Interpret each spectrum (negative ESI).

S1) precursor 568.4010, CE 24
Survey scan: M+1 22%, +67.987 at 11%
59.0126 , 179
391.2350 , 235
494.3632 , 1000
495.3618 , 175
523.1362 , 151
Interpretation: Tentative composition C28H59NO8P-. RT 9.5 min.
Peaks: 494.3632 C25H53NO6P- loss of C3H6O2

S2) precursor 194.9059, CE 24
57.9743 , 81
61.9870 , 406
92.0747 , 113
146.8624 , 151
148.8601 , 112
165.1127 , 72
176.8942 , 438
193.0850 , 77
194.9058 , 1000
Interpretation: Likely inorganic or metal-containing ion. RT 9.4 min.

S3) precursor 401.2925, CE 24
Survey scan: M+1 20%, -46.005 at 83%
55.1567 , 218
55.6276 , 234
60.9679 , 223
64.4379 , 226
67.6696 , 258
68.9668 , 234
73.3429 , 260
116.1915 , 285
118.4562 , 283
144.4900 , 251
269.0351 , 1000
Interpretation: Tentative composition C22H41O6-. Some main peaks are unassigned, so the spectrum may be mixed. RT 9.4 min.

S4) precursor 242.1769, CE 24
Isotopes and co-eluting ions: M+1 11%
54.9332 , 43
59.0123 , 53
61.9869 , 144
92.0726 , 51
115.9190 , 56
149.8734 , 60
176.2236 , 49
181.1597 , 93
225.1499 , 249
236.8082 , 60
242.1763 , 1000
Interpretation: Tentative composition C13H24NO3-. This scan alone may not settle the call. RT 9.4 min.

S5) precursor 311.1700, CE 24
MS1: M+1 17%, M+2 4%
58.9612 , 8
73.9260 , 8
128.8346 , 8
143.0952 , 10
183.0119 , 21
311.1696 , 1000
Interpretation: Tentative composition C17H27O3S-. This scan alone may not settle the call. RT 9.3 min.

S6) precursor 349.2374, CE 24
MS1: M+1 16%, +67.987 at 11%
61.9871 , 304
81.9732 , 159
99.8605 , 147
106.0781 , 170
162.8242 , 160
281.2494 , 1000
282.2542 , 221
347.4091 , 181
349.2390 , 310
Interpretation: Tentative composition C19H34NaO4-. Another ion of the same compound would help confirm this. RT 9.3 min.

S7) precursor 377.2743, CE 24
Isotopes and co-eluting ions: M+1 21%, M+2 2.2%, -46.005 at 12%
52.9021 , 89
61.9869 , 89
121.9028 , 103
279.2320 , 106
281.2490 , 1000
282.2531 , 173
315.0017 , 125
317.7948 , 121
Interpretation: Formula candidates: C20H41O4S-, score 0.24. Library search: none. RT 9.4 min.

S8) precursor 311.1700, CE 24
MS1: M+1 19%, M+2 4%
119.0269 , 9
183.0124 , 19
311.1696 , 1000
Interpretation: Tentative composition C17H27O3S-. This scan alone may not settle the call. RT 9.7 min.
Peaks: 183.0124 C8H7O3S-; 311.1696 C17H27O3S- (precursor)

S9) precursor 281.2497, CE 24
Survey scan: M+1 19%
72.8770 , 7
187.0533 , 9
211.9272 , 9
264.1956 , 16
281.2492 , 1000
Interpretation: The ion is C18H33O2-. RT 9.6 min.

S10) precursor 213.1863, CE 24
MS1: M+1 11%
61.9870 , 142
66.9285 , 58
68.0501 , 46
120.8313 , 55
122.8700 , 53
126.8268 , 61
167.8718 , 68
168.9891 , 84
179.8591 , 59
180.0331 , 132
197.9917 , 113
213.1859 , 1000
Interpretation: Tentative composition C13H25O2-. This scan alone may not settle the call. RT 9.4 min.

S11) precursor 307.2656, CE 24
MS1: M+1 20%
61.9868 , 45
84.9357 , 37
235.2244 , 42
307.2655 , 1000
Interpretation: Tentative composition C20H35O2-. RT 9.7 min.

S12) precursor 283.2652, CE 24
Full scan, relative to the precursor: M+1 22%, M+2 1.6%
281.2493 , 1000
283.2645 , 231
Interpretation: The ion is C18H35O2-. This scan alone may not settle the call. RT 9.4 min.

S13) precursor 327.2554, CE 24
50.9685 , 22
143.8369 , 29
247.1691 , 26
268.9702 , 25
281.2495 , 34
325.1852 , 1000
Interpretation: The ion is C19H35O4-. Some main peaks are unassigned, so the spectrum may be mixed. The spectrum may be mixed. RT 9.4 min.

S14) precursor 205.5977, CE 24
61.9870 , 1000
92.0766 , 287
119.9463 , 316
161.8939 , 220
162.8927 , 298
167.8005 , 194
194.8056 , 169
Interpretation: Likely inorganic or metal-containing ion. RT 9.4 min.

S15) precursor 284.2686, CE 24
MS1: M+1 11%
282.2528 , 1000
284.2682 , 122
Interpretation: The ion is C18H35O2-. The selected precursor is its M+1 isotope peak. RT 9.3 min.

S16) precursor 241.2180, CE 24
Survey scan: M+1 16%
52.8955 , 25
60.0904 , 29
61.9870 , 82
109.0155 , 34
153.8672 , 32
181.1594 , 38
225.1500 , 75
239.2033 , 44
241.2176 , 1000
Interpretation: Tentative composition C15H29O2-. This scan alone may not settle the call. RT 9.3 min.

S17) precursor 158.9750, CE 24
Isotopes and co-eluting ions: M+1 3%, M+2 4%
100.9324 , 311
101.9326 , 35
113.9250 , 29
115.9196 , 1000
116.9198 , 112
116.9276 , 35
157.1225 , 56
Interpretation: Likely inorganic or metal-containing ion. RT 9.6 min.

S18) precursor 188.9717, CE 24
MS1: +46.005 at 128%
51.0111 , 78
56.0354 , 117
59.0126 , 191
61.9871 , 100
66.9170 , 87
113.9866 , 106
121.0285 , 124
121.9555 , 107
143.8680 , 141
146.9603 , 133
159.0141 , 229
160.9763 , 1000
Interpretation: Losses from the precursor: CO to 160.9763, C2H2O to 146.9603. No confident formula. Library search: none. RT 9.3 min.

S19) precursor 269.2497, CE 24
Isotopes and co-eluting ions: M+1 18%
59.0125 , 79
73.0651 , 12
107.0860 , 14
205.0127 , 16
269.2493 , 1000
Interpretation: The ion is C17H33O2-. RT 9.6 min.

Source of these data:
Organism or sample type: Homo sapiens
Instrument: Thermo Q Exactive Orbitrap
Genotype: IFITM3 overexpression
Material: cultured cells
Strain: THP1
Sample: chromatography: Reversed phase; ACQUITY UPLC HSS T3 (150 x 2.1mm,1.8um); group: THP1 Oe-IFITM3
Project: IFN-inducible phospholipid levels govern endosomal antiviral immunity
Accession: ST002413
